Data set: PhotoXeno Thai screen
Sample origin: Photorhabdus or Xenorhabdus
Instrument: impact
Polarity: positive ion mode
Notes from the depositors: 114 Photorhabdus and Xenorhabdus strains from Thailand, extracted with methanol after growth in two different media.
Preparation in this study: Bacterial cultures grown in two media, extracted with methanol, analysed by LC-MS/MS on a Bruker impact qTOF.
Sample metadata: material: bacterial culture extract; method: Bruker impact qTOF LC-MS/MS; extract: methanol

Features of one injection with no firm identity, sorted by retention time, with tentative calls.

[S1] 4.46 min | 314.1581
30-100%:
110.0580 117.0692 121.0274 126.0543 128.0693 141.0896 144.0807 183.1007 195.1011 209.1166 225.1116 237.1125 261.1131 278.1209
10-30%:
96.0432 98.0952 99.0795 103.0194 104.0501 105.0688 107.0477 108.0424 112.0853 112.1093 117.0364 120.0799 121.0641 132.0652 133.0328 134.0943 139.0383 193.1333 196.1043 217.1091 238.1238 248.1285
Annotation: Neutral losses: C6H12O6 to 134.0943. By mass alone: 139.0383 C7H7O3+, 132.0652 C5H10NO3+, 126.0543 C6H8NO2+, 121.0641 C8H9O+, 120.0799 C8H10N+, 117.0692 C9H9+, 112.0853 C5H10N3+, 105.0688 C8H9+, 98.0952 C6H12N+. Possible markers: 120.0799 (phenylalanine immonium).

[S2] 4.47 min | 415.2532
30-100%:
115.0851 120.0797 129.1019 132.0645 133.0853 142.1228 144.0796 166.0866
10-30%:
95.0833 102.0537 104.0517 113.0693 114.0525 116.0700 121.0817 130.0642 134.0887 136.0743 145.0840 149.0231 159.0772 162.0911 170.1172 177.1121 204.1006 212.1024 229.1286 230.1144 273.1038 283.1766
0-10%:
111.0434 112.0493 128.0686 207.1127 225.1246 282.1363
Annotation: By mass alone: 133.0853 C6H13O3+, 132.0645 C5H10NO3+, 130.0642 C9H8N+, 120.0797 C8H10N+, 116.0700 C5H10NO2+, 115.0851 C5H11N2O+, 113.0693 C5H9N2O+, 112.0493 C4H6N3O+, 111.0434 C6H7O2+, 102.0537 C4H8NO2+. Possible markers: 133.0853 (polyethylene glycol unit), 130.0642 (indole methylene), 120.0797 (phenylalanine immonium).

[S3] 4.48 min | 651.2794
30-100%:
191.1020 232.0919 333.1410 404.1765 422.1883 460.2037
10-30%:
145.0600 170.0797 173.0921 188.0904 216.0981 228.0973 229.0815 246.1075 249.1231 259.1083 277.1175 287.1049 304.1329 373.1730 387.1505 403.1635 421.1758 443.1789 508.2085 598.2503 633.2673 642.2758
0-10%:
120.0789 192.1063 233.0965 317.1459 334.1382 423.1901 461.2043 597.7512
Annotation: Neutral losses: H2O to 633.2673. By mass alone: 120.0789 C8H10N+.

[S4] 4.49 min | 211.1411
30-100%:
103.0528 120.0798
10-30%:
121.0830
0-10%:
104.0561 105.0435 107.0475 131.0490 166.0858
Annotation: Ion C11H19N2O2+, likely [M+H]+ of C11H18N2O2; structure open. Estimated probability 0.76.
Peak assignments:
  m/z 120.0798 C8H10N+ (C3H9NO2 lost)
  m/z 103.0528 C8H7+

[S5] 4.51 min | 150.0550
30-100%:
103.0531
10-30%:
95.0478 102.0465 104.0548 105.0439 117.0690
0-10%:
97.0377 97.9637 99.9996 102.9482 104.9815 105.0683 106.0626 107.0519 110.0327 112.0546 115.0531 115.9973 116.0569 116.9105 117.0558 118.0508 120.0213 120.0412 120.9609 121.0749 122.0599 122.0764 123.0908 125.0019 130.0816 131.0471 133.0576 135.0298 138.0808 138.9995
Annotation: By mass alone: 103.0531 C8H7+. Tentative formulas, best first: C8H8NO2+ (score 0.49, explains 30%).

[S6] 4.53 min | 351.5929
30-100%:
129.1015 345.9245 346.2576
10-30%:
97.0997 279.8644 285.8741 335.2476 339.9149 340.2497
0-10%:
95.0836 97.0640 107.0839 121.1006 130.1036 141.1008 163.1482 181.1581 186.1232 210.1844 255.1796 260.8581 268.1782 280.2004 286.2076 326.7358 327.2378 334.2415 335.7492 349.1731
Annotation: By mass alone: 121.1006 C9H13+, 107.0839 C8H11+, 97.0997 C7H13+.

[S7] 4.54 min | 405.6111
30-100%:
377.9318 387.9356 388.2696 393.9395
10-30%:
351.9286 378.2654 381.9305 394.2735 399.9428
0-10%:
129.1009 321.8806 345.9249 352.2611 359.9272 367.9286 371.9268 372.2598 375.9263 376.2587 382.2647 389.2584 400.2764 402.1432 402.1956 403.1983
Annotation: Reads as inorganic or metal-containing ion. Estimated probability 0.80.

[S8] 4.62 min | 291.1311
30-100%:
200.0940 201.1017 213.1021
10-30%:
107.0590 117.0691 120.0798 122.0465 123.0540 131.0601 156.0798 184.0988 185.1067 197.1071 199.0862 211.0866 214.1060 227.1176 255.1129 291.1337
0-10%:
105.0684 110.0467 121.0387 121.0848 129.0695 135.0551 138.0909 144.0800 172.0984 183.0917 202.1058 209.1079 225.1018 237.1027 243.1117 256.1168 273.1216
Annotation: By mass alone: 156.0798 C11H10N+, 138.0909 C8H12NO+, 120.0798 C8H10N+, 117.0691 C9H9+, 107.0590 C6H7N2+, 105.0684 C8H9+. Possible markers: 120.0798 (phenylalanine immonium).

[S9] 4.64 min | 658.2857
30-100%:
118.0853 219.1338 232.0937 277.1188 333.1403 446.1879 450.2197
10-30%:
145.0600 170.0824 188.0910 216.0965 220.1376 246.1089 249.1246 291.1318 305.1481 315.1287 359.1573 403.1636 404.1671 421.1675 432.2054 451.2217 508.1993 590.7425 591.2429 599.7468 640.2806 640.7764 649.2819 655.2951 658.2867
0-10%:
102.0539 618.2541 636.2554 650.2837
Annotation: By mass alone: 118.0853 C5H12NO2+, 102.0539 C4H8NO2+.

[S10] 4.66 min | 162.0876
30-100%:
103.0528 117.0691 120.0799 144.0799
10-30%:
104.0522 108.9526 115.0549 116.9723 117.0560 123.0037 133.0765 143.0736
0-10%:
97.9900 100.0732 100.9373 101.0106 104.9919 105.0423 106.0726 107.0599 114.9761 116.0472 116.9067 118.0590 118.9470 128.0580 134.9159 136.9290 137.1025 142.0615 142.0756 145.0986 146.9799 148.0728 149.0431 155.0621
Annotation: By mass alone: 120.0799 C8H10N+, 107.0599 C6H7N2+. Possible markers: 120.0799 (phenylalanine immonium).

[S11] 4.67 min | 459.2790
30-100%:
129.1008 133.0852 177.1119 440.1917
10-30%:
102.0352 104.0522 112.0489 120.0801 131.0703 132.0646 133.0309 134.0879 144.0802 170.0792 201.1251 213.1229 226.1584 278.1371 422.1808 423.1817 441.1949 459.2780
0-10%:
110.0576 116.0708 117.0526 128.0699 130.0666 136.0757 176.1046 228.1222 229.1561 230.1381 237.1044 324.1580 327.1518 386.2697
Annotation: By mass alone: 133.0852 C6H13O3+, 132.0646 C5H10NO3+, 128.0699 C6H10NO2+, 120.0801 C8H10N+, 112.0489 C4H6N3O+. Possible markers: 133.0852 (polyethylene glycol unit), 120.0801 (phenylalanine immonium).

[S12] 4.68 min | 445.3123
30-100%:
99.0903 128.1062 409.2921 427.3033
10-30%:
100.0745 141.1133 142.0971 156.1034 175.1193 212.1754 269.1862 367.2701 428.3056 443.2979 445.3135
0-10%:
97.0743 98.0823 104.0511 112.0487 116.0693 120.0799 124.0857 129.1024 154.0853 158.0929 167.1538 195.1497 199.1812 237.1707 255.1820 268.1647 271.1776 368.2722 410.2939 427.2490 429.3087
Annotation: Ion formula probably C20H41N6O5+. This ion alone may not settle the call.

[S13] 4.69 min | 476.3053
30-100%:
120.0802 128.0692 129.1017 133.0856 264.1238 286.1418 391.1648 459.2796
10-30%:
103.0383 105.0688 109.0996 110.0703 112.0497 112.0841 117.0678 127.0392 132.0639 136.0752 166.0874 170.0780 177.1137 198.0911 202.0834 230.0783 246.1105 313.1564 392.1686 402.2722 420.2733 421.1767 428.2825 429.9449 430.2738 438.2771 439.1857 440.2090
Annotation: By mass alone: 136.0752 C8H10NO+, 133.0856 C6H13O3+, 132.0639 C5H10NO3+, 120.0802 C8H10N+, 110.0703 C5H8N3+, 109.0996 C8H13+, 105.0688 C8H9+, 103.0383 C4H7O3+. Possible markers: 136.0752 (tyrosine immonium), 133.0856 (polyethylene glycol unit), 120.0802 (phenylalanine immonium). Tentative formulas, best first: C21H42N5O7+ (score 0.14, explains 64%).

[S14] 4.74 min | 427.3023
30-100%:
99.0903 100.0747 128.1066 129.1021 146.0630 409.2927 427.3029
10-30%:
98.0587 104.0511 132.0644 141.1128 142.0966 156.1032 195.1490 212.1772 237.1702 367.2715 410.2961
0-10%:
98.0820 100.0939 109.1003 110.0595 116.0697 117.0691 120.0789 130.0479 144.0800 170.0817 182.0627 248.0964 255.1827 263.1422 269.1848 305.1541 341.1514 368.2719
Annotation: By mass alone: 132.0644 C5H10NO3+, 130.0479 C5H8NO3+, 128.1066 C7H14NO+, 120.0789 C8H10N+, 117.0691 C9H9+, 116.0697 C5H10NO2+, 110.0595 C6H8NO+, 109.1003 C8H13+, 99.0903 C5H11N2+.

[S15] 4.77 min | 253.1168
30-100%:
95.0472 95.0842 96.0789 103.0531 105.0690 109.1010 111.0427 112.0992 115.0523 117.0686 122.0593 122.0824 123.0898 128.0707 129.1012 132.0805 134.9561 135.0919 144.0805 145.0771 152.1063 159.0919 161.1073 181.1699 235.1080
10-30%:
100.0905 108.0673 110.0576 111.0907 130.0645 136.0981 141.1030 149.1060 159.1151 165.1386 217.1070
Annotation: Ion formula probably C12H17N2O4+. Estimated probability 0.66.
Peak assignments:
  m/z 152.1063 C9H14NO+
  m/z 149.1060 C9H13N2+
  m/z 136.0981 C8H12N2+•
  m/z 132.0805 C9H10N+
  m/z 130.0645 C9H8N+
  m/z 123.0898 C7H11N2+
  m/z 122.0824 C7H10N2+•
  m/z 122.0593 C7H8NO+
  m/z 117.0686 C9H9+
  m/z 115.0523 C9H7+
  m/z 111.0907 C6H11N2+
  m/z 111.0427 C6H7O2+
  m/z 109.1010 C8H13+
  m/z 108.0673 C6H8N2+•
  m/z 105.0690 C8H9+
  m/z 103.0531 C8H7+
  m/z 95.0842 C7H11+

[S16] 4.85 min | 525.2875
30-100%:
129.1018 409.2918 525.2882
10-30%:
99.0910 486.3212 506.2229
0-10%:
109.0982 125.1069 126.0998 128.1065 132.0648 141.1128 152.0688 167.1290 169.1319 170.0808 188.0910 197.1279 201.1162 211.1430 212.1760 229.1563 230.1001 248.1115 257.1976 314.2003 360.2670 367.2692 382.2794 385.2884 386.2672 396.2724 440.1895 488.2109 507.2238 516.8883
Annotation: By mass alone: 132.0648 C5H10NO3+, 128.1065 C7H14NO+, 125.1069 C7H13N2+, 99.0910 C5H11N2+.
